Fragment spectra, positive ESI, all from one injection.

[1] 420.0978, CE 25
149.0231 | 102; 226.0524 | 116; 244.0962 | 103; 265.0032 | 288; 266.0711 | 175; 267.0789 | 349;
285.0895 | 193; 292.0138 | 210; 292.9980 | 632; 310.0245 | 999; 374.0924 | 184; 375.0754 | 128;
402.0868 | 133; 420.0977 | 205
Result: Losses from the precursor: H2O to 402.0868, CH3NO to 375.0754, CH2O2 to 374.0924. By mass alone: 149.0231 C8H5O3+.

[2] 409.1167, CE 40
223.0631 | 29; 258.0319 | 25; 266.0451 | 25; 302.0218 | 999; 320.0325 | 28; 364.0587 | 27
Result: Ion C19H22ClN2O6+, likely [M+H]+ of C19H21ClN2O6; structure open. Much of the strong signal is not assigned to this ion.

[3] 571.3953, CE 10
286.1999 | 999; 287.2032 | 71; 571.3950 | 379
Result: Tentative composition C30H55N2O8+. This ion alone may not settle the call.

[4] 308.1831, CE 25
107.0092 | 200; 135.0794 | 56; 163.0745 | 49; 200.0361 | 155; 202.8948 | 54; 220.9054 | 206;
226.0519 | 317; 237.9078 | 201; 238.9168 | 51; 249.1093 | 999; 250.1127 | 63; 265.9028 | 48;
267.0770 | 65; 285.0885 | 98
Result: Tentatively the lipid CAR 8:1 (C15H27NO4, [M+Na]+).

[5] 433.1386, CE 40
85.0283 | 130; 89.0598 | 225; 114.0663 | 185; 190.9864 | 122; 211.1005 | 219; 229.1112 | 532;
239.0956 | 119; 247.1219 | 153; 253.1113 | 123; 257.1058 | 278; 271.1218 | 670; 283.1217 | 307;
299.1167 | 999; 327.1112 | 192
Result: Losses from the precursor: C6H8O6 to 257.1058. By mass alone: 114.0663 C4H8N3O+, 89.0598 C4H9O2+, 85.0283 C4H5O2+. Commonly read as 89.0598 (polyethylene glycol unit), though other structures fit.

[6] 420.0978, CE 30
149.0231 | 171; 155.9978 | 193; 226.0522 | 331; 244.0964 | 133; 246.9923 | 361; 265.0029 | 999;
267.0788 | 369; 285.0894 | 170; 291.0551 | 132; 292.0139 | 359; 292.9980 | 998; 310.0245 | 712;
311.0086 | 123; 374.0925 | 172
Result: Losses from the precursor: CH2O2 to 374.0925, C5H7NO3 to 291.0551. By mass alone: 149.0231 C8H5O3+. Commonly read as 149.0231 (phthalate), though other structures fit.

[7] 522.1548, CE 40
137.0837 | 58; 149.0712 | 510 = C8H9N2O+; 151.0631 | 58; 166.0324 | 61 = C8H8NOS+; 166.0865 | 620 = C9H12NO2+; 180.0480 | 200 = C9H10NOS+;
198.0586 | 948 = C9H12NO2S+; 312.1347 | 78 = C17H18N3O3+; 313.1424 | 312; 328.1119 | 146 = C17H18N3O2S+; 343.1263 | 60 = C22H19N2S+; 346.1223 | 999 = C17H20N3O3S+;
374.0908 | 599 = C15H20NO8S+; 489.1743 | 86
Result: Tentative composition C23H28N3O9S+.

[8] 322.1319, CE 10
240.1051 | 25 = C12H18NO2S+ (CH6O4 lost); 258.1157 | 64 = C12H20NO3S+ (CH2O2 + H2O lost); 259.0999 | 54 = C12H19O4S+ (CH5NO2 lost); 276.1264 | 27 = C12H22NO4S+ (CH2O2 lost); 281.0694 | 94; 286.1107 | 82 = C13H20NO4S+ (2 H2O lost);
287.0947 | 11 = C13H19O5S+ (H2O + NH3 lost); 294.8947 | 11; 299.0802 | 151; 299.9924 | 10; 300.0834 | 13; 304.1209 | 18 = C13H22NO5S+ (H2O lost);
305.1056 | 17 = C13H21O6S+ (NH3 lost); 322.1319 | 999 = C13H24NO6S+ precursor
Result: Ion C13H24NO6S+, likely [M+H]+ of C13H23NO6S; structure open. Class: Carboxylic acids and derivatives. This scan alone may not settle the call.

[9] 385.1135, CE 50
85.0284 | 24; 95.0126 | 22; 95.0493 | 999 = C6H7O+; 105.0337 | 46 = C7H5O+; 220.0281 | 36; 222.0062 | 29;
238.0387 | 36
Result: Tentative composition C17H21O10+.

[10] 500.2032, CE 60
235.1231 | 39; 251.1180 | 312 = C16H15N2O+; 252.1259 | 281 = C16H16N2O+•; 279.1129 | 400 = C17H15N2O2+; 324.1707 | 999 = C19H22N3O2+
Result: Ion C25H30N3O8+, likely [M+H]+ of C25H29N3O8; structure open.
Candidates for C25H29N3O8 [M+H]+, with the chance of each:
- 15% Cc1ccc2nc(-c3ccc(COC4OC(C(=O)O)C(O)C(O)C4O)cc3)c(CC(=O)N(C)C)n2c1 (in silico)
- 5% Cc1ccc(-c2nc3ccc(COC4OC(C(=O)O)C(O)C(O)C4O)cn3c2CC(=O)N(C)C)cc1 (in silico)
- 80% other

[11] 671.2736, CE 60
437.2357 | 999 = C18H38NaO10+; 495.2409 | 89 = C20H40NaO12+
Result: Ion C26H48NaO18+, likely [M+Na]+ of C26H48O18; structure open. This ion alone may not settle the call.

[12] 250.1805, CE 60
56.9649 | 176; 58.0653 | 999 = C3H8N+; 58.9326 | 34; 79.0541 | 34; 84.9596 | 49; 90.9477 | 44;
91.0541 | 112 = C7H7+; 95.0491 | 41 = C6H7O+; 97.0075 | 45; 116.9660 | 33; 155.0553 | 44; 185.9273 | 48;
188.9485 | 45; 199.9300 | 58
Result: Tentatively N,O-Desmethyltramadol, CN(C)CC1CCCCC1(O)c1cccc(O)c1 (C15H23NO2, [M+H]+). This scan alone may not settle the call.
Candidates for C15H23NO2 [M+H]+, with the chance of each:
- 67% N,O-Desmethyltramadol, CN(C)CC1CCCCC1(O)c1cccc(O)c1
- 33% other

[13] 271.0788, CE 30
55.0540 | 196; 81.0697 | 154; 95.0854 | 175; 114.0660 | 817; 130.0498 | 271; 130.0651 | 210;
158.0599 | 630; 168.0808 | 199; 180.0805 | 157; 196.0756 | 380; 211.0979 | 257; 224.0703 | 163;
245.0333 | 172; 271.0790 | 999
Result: By mass alone: 130.0498 C5H8NO3+, 114.0660 C4H8N3O+, 81.0697 C6H9+, 55.0540 C4H7+.

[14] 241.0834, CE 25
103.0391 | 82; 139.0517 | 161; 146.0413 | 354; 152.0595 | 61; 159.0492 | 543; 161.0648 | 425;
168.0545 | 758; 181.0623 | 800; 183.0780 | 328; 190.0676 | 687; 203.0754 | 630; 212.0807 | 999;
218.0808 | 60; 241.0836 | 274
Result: Losses from the precursor: C2H4O2 to 181.0623. By mass alone: 103.0391 C4H7O3+. Candidate ion formulas, none certain: C8H18O6P+ 0.17.

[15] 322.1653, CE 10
178.2272 | 10; 258.1163 | 12; 263.0916 | 94 = C14H15O5+ (C3H9N lost); 276.1259 | 5; 280.8926 | 8; 281.0698 | 22;
299.0210 | 5; 299.0787 | 18; 304.1212 | 31; 322.1649 | 999 = C17H24NO5+ precursor
Result: Tentative composition C17H24NO5+. This scan alone may not settle the call.

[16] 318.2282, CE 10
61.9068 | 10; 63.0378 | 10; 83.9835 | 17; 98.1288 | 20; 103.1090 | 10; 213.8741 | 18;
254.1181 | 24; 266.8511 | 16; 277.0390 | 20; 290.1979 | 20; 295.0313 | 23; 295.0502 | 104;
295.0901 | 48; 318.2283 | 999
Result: Ion formula C16H32NO5+; adduct and structure open. This scan alone may not settle the call.

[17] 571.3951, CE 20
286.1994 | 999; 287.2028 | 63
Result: Tentative composition C30H55N2O8+. This ion alone may not settle the call.

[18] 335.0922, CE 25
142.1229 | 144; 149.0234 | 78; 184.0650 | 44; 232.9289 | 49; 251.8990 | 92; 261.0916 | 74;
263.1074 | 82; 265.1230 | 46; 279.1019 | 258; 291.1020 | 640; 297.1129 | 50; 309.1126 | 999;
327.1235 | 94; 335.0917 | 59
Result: Losses from the precursor: CO2 to 291.1020. By mass alone: 142.1229 C8H16NO+.

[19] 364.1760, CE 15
138.0221 | 5; 196.1335 | 15 = C11H18NO2+; 203.0705 | 10 = C12H11O3+; 221.0811 | 24 = C12H13O4+; 223.0788 | 6; 241.0898 | 8;
305.1022 | 22 = C16H17O6+ (C3H9N lost); 364.1757 | 999 = C19H26NO6+ precursor
Result: Tentative composition C19H26NO6+.

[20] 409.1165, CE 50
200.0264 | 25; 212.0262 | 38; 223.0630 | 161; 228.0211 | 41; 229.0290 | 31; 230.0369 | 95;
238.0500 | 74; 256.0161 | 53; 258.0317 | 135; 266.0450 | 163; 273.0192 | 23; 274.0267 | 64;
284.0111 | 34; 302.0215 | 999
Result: Ion C19H22ClN2O6+, likely [M+NH4]+ of C19H18ClNO6; structure open. Much of the strong signal is not assigned to this ion.

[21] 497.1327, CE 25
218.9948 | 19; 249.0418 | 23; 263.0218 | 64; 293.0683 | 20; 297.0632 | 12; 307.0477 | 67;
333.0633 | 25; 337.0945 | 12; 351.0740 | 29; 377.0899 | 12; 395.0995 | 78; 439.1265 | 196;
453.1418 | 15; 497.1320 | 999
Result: Reads as iron adduct ion (FeC18H33O12+).

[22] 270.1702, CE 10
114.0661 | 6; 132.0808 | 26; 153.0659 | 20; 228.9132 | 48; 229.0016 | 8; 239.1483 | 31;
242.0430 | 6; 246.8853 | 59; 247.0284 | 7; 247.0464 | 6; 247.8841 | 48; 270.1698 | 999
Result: Tentative composition C14H24NO4+. This scan alone may not settle the call.

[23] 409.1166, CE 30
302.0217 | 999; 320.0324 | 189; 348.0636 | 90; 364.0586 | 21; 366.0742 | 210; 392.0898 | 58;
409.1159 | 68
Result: Ion C19H22ClN2O6+, likely [M+H]+ of C19H21ClN2O6; structure open. Much of the strong signal is not assigned to this ion.

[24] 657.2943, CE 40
481.2620 | 999 = C20H42NaO11+
Result: Ion C26H50NaO17+, likely [M+Na]+ of C26H50O17; structure open. Class: Organooxygen compounds. This ion alone may not settle the call.

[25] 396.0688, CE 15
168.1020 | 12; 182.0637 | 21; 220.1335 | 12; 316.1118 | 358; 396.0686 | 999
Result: Losses from the precursor: SO3 to 316.1118. Candidate ion formulas, none certain: C16H18N3O5S2+ 0.87. Top candidate: [M+H]+ of C16H17N3O5S2. If C16H18N3O5S2+: fragments: 316.1118 C16H18N3O2S+, 182.0637 C9H12NOS+.

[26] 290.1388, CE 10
168.1017 | 28 = C9H14NO2+; 248.9004 | 9; 267.0906 | 8; 290.1387 | 999 = C16H20NO4+ precursor
Result: Ion C16H20NO4+, likely [M+H]+ of C16H19NO4; structure open.
Candidates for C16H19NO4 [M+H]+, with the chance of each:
- 32% Benzoylecgonine, CN1C2CCC1C(C(=O)O)C(OC(=O)c1ccccc1)C2
- 11% Norcocaine, COC(=O)C1C2CCC(CC1OC(=O)c1ccccc1)N2
- 57% other

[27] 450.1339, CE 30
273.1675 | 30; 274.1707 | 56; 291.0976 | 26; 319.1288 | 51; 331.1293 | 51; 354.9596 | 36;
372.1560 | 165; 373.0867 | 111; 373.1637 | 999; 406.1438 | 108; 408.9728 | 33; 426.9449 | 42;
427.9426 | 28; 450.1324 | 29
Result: Losses from the precursor: CO2 to 406.1438. Candidate ion formulas, none certain: C20H24N3O7S+ 0.26.

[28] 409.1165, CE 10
320.0322 | 5 = C15H11ClNO5+ (C4H11NO lost); 348.0635 | 10 = C17H15ClNO5+ (C2H7NO lost); 366.0739 | 8 = C17H17ClNO6+ (C2H5N lost); 409.1161 | 999 = C19H22ClN2O6+ precursor
Result: Ion C19H22ClN2O6+, likely [M+NH4]+ of C19H18ClNO6; structure open. This scan alone may not settle the call.

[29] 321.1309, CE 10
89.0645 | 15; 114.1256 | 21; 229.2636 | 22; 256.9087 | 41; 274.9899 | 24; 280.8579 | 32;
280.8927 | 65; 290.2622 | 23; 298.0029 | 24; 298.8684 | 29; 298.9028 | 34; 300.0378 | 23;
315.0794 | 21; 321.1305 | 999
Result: Tentative composition C12H26KO7+. This ion alone may not settle the call.

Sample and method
Organism listed for the study: Homo sapiens
Title: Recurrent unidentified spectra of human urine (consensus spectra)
